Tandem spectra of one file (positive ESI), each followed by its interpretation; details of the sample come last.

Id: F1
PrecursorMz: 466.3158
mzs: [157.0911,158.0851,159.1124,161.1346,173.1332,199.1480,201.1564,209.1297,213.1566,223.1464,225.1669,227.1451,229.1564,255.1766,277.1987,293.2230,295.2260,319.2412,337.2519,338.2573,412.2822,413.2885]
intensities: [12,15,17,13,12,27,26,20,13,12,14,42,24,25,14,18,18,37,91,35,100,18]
ion: [null,null,null,null,"C13H17+","C15H19+",null,null,null,"C17H19+",null,"C16H19O+","C16H21O+","C18H23O+","C14H29O5+",null,"C18H31O3+","C24H31+","C24H33O+",null,"C26H38NO3+",null]
Annotation: [M+H]+ of C26H43NO6, probably glycocholic acid, CC(CCC(=O)NCC(=O)O)C1CCC2C3C(O)CC4CC(O)CCC4(C)C3CC(O)C12C. RT = 3.6 min.
Candidates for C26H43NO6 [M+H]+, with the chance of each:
  0.83 glycocholic acid, CC(CCC(=O)NCC(=O)O)C1CCC2C3C(O)CC4CC(O)CCC4(C)C3CC(O)C12C
  0.17 none of these

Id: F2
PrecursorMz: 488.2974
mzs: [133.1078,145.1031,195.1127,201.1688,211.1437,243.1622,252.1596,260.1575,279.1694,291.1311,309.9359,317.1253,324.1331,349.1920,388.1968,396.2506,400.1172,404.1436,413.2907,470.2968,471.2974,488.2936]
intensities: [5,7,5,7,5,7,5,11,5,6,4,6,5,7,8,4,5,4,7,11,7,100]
ion: [null,null,null,null,null,null,null,null,"C18H24NaO+",null,null,null,null,null,null,null,null,null,null,null,null,"precursor"]
Annotation: Ion formula C26H43NNaO6+; adduct and structure open. This scan alone may not settle the call. RT = 3.6 min

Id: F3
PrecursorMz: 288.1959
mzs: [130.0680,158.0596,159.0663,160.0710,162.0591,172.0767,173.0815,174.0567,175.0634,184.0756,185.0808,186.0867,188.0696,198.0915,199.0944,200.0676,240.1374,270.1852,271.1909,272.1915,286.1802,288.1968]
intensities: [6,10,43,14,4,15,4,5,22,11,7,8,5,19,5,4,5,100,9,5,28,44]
ion: [null,"C10H8NO+",null,null,null,"C11H10NO+",null,"C10H8NO2+",null,null,null,null,"C11H10NO2+",null,null,null,"C16H18NO+","C18H24NO+",null,null,null,"precursor"]
Annotation: Tentative composition C18H26NO2+. This scan alone may not settle the call. RT = 3.9 min

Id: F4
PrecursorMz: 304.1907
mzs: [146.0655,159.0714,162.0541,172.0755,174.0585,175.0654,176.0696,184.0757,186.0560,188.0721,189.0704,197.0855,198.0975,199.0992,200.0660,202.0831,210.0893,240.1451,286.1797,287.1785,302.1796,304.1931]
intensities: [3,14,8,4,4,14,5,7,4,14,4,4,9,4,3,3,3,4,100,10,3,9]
ion: [null,null,"C9H8NO2+",null,null,null,null,null,null,"C11H10NO2+",null,null,null,null,null,null,null,null,"C18H24NO2+",null,null,"precursor"]
Annotation: Tentative composition C18H26NO3+. RT = 4.0 min

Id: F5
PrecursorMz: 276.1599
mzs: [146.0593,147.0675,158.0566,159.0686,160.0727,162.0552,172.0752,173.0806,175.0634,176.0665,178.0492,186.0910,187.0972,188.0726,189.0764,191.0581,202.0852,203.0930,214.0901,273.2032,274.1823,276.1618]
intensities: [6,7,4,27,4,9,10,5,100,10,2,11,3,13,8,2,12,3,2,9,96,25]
ion: ["C9H8NO+",null,null,null,null,"C9H8NO2+","C11H10NO+",null,null,null,null,"C12H12NO+",null,"C11H10NO2+",null,null,"C12H12NO2+",null,null,null,null,"precursor"]
Annotation: C16H22NO3+; most likely C16H21NO3 as [M+H]+. No structure assigned. Likely class: Quinolines and derivatives. RT = 4.4 min.
Candidates, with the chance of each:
  0.14 2-heptyl-1,3-dihydroxyquinolin-4-one, CCCCCCCc1c(O)c(=O)c2ccccc2n1O as [M+H]+
  0.11 1-hydroxy-2-(7-hydroxyheptyl)quinolin-1-ium-4-ol, OCCCCCCCc1cc(O)c2ccccc2[n+]1O as [M+H]+
  0.11 3-hydroxy-2-(7-hydroxyheptyl)-1H-quinolin-4-one, OCCCCCCCc1nc2ccccc2c(O)c1O as [M+H]+ (in silico)
  0.64 none of these

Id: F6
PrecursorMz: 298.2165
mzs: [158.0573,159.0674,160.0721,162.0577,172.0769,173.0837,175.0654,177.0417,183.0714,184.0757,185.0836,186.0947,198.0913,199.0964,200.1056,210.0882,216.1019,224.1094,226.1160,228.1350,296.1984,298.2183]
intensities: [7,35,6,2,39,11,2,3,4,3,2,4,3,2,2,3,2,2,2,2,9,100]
ion: [null,null,null,null,"C11H10NO+",null,null,null,null,"C12H10NO+",null,null,"C13H12NO+",null,"C13H14NO+",null,null,null,null,null,null,"precursor"]
Annotation: Tentatively CCCCCCCCC=CCc1cc(=O)c2ccccc2[nH]1 or a related isomer (C20H27NO, [M+H]+). RT = 4.6 min.
Candidates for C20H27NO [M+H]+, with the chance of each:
  0.51 CCCCCCCCC=CCc1cc(=O)c2ccccc2[nH]1
  0.06 2-[(E)-dec-1-enyl]-1-methylquinolin-4-one, CCCCCCCCC=Cc1cc(=O)c2ccccc2n1C
  0.04 2-octyl-1-prop-1-enylquinolin-4-one, CC=Cn1c(CCCCCCCC)cc(=O)c2ccccc21
  0.39 none of these

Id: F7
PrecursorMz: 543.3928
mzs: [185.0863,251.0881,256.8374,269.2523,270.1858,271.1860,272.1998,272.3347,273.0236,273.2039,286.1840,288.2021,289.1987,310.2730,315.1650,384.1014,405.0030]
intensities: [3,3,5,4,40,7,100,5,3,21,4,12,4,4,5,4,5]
ion: [null,null,null,null,"C18H24NO+",null,"C18H26NO+",null,null,null,null,null,null,null,null,null,null]
Annotation: Tentative composition C36H51N2O2+. RT = 4.6 min

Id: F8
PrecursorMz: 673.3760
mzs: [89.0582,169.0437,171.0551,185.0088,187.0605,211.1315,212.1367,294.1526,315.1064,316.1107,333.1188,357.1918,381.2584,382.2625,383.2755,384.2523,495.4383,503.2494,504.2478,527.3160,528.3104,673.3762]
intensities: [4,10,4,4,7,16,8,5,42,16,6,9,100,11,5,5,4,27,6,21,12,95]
ion: ["C4H9O2+",null,null,"C7H5O6+","C8H11O5+",null,null,null,null,null,null,null,"C20H38NaO5+",null,null,null,null,null,null,"C26H48NaO9+",null,"precursor"]
Annotation: Tentatively Rha-Rha-C10-C10, CCCCCCCC(CC(=O)O)OC(=O)CC(CCCCCCC)OC1OC(C)C(O)C(O)C1OC1OC(C)C(O)C(O)C1O or a related isomer (C32H58O13, [M+Na]+). RT = 4.9 min.
Candidates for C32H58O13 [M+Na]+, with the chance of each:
  0.63 Rha-Rha-C10-C10, CCCCCCCC(CC(=O)O)OC(=O)CC(CCCCCCC)OC1OC(C)C(O)C(O)C1OC1OC(C)C(O)C(O)C1O
  0.06 CCCCCCCC(CC(=O)O)OC(=O)CC(CCCCCCC)OC1OC(C)C(O)C(OC2OC(C)C(O)C(O)C2O)C1O
  0.05 CCCCCCCC(CC(=O)O)OC(=O)CC(CCCCCCC)OC1(OC2OC(C)C(O)C(O)C2O)COC(C)C(O)C1O
  0.04 CCCCCC(C)C(CC(=O)O)OC(=O)CC(OC1OC(C)C(O)C(O)C1OC1OC(C)C(O)C(O)C1O)C(C)CCCCC
  0.22 none of these

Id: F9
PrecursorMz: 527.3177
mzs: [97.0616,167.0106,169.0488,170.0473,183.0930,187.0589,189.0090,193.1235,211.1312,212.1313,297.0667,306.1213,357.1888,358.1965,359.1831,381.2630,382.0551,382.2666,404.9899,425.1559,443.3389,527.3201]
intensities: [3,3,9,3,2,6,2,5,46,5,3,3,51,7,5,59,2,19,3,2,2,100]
ion: ["C4H10NaO+",null,null,null,null,null,null,"C12H17O2+",null,null,null,null,null,null,null,null,null,null,null,null,null,"precursor"]
Annotation: Likely Rha-C10-C10, CCCCCCCC(CC(=O)O)OC(=O)CC(CCCCCCC)OC1OC(C)C(O)C(O)C1O or a close isomer (C26H48O9, [M+Na]+). RT = 5.0 min.
Candidates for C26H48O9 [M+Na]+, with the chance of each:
  0.78 Rha-C10-C10, CCCCCCCC(CC(=O)O)OC(=O)CC(CCCCCCC)OC1OC(C)C(O)C(O)C1O
  0.22 none of these

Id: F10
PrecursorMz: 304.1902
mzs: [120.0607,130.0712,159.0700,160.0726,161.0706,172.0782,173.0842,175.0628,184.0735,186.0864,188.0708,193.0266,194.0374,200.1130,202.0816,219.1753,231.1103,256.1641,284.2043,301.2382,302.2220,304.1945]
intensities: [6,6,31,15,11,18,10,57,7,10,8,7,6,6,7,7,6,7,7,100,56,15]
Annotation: Ion formula C18H26NO3+; adduct and structure open. Some main peaks are unassigned, so the spectrum may be mixed. RT = 5.0 min

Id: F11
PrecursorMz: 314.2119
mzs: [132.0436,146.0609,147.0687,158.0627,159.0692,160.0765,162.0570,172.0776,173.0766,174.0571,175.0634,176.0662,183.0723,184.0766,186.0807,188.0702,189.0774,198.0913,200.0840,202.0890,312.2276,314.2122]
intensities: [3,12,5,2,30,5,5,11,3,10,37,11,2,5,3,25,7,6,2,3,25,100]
ion: ["C8H6NO+","C9H8NO+",null,null,null,"C10H10NO+",null,"C11H10NO+",null,null,null,null,null,"C12H10NO+",null,"C11H10NO2+",null,"C13H12NO+",null,null,null,"precursor"]
Annotation: C20H28NO2+; most likely C20H27NO2 as [M+H]+. No structure assigned. RT = 5.1 min.
Candidates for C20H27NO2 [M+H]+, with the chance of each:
  0.07 1-hydroxy-2-[(Z)-undec-4-enyl]quinolin-4-one, CCCCCCC=CCCCc1cc(=O)c2ccccc2n1O
  0.05 1-methoxy-3-methyl-2-[(E)-non-2-enyl]quinolin-4-one, CCCCCCC=CCc1c(C)c(=O)c2ccccc2n1OC
  0.88 none of these

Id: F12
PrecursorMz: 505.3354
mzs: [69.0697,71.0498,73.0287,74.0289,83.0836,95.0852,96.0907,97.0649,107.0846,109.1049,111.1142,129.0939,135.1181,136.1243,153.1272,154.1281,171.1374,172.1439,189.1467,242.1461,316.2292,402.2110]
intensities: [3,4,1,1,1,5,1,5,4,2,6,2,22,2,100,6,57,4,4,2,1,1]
ion: [null,null,null,null,null,"C7H11+",null,"C6H9O+","C8H11+",null,null,null,"C10H15+",null,"C10H17O+",null,"C10H19O2+",null,null,null,null,null]
Annotation: Likely Rha-C10-C10, CCCCCCCC(CC(=O)O)OC(=O)CC(CCCCCCC)OC1OC(C)C(O)C(O)C1O or a close isomer (C26H48O9, [M+H]+). Likely class: Fatty Acyls. RT = 5.1 min.
Candidates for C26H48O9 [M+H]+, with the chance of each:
  0.78 Rha-C10-C10, CCCCCCCC(CC(=O)O)OC(=O)CC(CCCCCCC)OC1OC(C)C(O)C(O)C1O
  0.22 none of these

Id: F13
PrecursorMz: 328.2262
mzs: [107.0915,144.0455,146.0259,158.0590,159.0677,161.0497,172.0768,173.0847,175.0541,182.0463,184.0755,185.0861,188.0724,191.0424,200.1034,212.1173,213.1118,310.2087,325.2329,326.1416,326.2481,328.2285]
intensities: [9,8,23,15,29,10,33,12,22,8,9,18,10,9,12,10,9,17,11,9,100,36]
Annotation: Tentative composition C21H30NO2+. This scan alone may not settle the call. RT = 5.1 min

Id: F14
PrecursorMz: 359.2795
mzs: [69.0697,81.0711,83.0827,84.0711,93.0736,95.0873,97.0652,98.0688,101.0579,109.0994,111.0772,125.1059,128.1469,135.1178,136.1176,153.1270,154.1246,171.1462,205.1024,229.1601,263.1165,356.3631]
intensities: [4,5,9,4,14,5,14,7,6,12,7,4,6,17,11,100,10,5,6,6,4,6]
ion: ["C5H9+","C6H9+",null,null,null,"C7H11+","C6H9O+",null,"C5H9O2+","C8H13+",null,null,null,"C10H15+",null,"C10H17O+",null,null,null,null,null,null]
Annotation: C20H39O5+; most likely C20H38O5 as [M+H]+. No structure assigned. RT = 5.2 min.
Candidates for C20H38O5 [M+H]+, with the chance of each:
  0.13 10-(10-hydroxydecanoyloxy)decanoic acid, O=C(O)CCCCCCCCCOC(=O)CCCCCCCCCO (in silico)
  0.07 8-(7-carboxy-5,5-dimethylheptoxy)-4,4-dimethyloctanoic acid, CC(C)(CCCCOCCCCC(C)(C)CCC(=O)O)CCC(=O)O
  0.03 3-hydroxydecanoyl 3-hydroxydecanoate, CCCCCCCC(O)CC(=O)OC(=O)CC(O)CCCCCCC
  0.77 none of these

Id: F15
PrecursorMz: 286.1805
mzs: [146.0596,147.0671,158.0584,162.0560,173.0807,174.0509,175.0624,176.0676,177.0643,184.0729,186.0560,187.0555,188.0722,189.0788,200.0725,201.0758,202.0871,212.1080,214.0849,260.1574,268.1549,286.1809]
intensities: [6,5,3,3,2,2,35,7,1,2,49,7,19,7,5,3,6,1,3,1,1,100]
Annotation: Probably not a sample metabolite as such: calcium adduct ion, CaC15H29NNa+. RT = 5.2 min

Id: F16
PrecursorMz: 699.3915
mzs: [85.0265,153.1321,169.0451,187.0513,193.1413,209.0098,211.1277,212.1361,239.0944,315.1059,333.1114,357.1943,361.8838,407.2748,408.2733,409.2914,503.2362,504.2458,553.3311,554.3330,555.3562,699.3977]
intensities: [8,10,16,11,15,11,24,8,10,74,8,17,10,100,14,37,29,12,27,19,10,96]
ion: [null,null,"C6H10NaO4+",null,"C9H21O4+","C9H5O6+",null,null,null,null,null,"C18H29O7+",null,null,null,null,null,null,"C28H50NaO9+",null,null,"precursor"]
Annotation: Tentatively CCCCCCC=CCC(CC(=O)O)OC(=O)CC(CCCCCCC)OC1OC(C)C(O)C(O)C1OC1OC(C)C(O)C(O)C1O or a related isomer (C34H60O13, [M+Na]+). This scan alone may not settle the call. RT = 5.2 min

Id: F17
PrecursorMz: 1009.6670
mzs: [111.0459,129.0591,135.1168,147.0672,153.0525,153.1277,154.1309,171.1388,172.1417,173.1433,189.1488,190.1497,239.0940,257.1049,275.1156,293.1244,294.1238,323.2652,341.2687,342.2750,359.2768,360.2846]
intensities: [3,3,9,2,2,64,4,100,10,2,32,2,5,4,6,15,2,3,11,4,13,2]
ion: [null,null,"C10H15+",null,null,"C10H17O+",null,"C10H19O2+",null,null,"C10H21O3+",null,"C12H15O5+",null,"C12H19O7+","C12H21O8+",null,null,"C20H37O4+",null,null,null]
Annotation: Tentative composition C52H97O18+. RT = 5.3 min.
Candidates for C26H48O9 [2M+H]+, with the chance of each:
  0.30 Rha-C10-C10, CCCCCCCC(CC(=O)O)OC(=O)CC(CCCCCCC)OC1OC(C)C(O)C(O)C1O
  0.70 none of these

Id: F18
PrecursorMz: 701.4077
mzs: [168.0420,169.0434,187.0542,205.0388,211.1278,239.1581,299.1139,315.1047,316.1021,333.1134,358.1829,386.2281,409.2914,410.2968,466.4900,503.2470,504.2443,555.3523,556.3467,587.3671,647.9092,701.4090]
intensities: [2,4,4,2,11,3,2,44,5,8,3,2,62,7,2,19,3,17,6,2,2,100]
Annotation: Tentatively CCCCCCCCCC(CC(=O)O)OC(=O)CC(CCCCCCC)OC1OC(C)C(O)C(O)C1OC1OC(C)C(O)C(O)C1O or a related isomer (C34H62O13, [M+Na]+). RT = 5.4 min.
Candidates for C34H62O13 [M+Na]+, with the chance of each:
  0.38 CCCCCCCCCC(CC(=O)O)OC(=O)CC(CCCCCCC)OC1OC(C)C(O)C(O)C1OC1OC(C)C(O)C(O)C1O
  0.62 none of these

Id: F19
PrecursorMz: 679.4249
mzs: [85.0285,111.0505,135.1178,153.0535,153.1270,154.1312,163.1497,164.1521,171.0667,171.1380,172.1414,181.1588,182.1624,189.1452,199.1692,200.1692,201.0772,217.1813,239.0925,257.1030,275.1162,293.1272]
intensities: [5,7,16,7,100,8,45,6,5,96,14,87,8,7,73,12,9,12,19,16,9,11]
ion: ["C4H5O2+",null,"C10H15+","C8H9O3+","C10H17O+",null,"C12H19+",null,"C8H11O4+","C10H19O2+",null,"C12H21O+",null,null,"C12H23O2+",null,"C9H13O5+","C12H25O3+","C12H15O5+","C12H17O6+",null,null]
Annotation: Tentatively CCCCCCCCCC(CC(=O)OC(CCCCCCC)CC(=O)O)OC1OC(C)C(O)C(O)C1OC1OC(C)C(O)C(O)C1O or a related isomer (C34H62O13, [M+H]+). RT = 5.4 min.
Candidates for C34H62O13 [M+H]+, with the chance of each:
  0.18 CCCCCCCCCC(CC(=O)OC(CCCCCCC)CC(=O)O)OC1OC(C)C(O)C(O)C1OC1OC(C)C(O)C(O)C1O
  0.14 CCCCCCCCCC(CC(=O)O)OC(=O)CC(CCCCCCC)OC1OC(C)C(O)C(O)C1OC1OC(C)C(O)C(O)C1O
  0.68 none of these

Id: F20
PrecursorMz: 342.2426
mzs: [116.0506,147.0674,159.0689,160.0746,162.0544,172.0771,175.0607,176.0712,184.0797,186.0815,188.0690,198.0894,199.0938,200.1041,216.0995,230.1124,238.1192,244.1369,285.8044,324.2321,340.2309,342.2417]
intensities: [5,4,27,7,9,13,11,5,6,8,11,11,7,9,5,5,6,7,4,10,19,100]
ion: ["C8H6N+",null,null,null,"C9H8NO2+","C11H10NO+",null,"C10H10NO2+",null,null,"C11H10NO2+","C13H12NO+",null,null,"C13H14NO2+",null,null,null,null,"C22H30NO+",null,"precursor"]
Annotation: Tentative composition C22H32NO2+. RT = 5.4 min.
Candidates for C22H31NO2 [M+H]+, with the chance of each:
  0.12 CCCCCCCCC=CCCCc1cc(=O)c2ccccc2n1O (in silico)
  0.88 none of these

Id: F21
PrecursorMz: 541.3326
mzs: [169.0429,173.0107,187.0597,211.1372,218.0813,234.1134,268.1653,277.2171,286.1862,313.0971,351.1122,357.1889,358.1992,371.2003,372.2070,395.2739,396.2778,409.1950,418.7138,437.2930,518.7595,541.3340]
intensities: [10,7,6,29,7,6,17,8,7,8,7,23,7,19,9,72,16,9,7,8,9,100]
ion: [null,null,null,null,null,null,null,"C18H29O2+",null,null,null,null,null,"C17H32NaO7+",null,"C21H40NaO5+",null,null,null,"C25H41O6+",null,"precursor"]
Annotation: C27H50NaO9+; most likely C27H50O9 as [M+Na]+. No structure assigned. Likely class: Fatty Acyls. This scan alone may not settle the call. RT = 5.5 min.
Candidates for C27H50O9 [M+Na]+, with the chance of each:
  0.06 CCCCCCCCC(CC(=O)OC(CCCCCCC)CC(=O)O)OC1OC(C)C(O)C(O)C1O
  0.05 CCCCCCCCC(CC(=O)O)OC(=O)CC(CCCCCCC)OC1OC(C)C(O)C(O)C1O (in silico)
  0.89 none of these

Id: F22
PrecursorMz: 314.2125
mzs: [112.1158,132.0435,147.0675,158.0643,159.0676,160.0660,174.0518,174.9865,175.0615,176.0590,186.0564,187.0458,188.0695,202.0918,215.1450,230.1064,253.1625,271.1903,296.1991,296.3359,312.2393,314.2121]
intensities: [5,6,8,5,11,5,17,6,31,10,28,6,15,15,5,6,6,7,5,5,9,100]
ion: [null,"C8H6NO+",null,null,null,null,null,null,null,null,"C11H8NO2+",null,"C11H10NO2+",null,"C15H19O+",null,null,null,"C20H26NO+",null,null,"precursor"]
Annotation: C20H28NO2+; most likely C20H27NO2 as [M+H]+. No structure assigned. RT = 5.5 min.
Candidates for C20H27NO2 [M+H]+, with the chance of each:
  0.31 1-hydroxy-2-[(Z)-undec-4-enyl]quinolin-4-one, CCCCCCC=CCCCc1cc(=O)c2ccccc2n1O
  0.13 1-methoxy-3-methyl-2-[(E)-non-2-enyl]quinolin-4-one, CCCCCCC=CCc1c(C)c(=O)c2ccccc2n1OC
  0.56 none of these

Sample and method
Organism or sample type: Pseudomonas aeruginosa
Mass spectrometer: microTOF LC
Study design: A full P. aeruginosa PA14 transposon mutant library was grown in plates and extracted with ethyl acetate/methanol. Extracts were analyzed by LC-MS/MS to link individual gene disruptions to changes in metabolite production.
Strain: PA14
Genotype: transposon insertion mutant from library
Extract: ethyl acetate/methanol
Dataset: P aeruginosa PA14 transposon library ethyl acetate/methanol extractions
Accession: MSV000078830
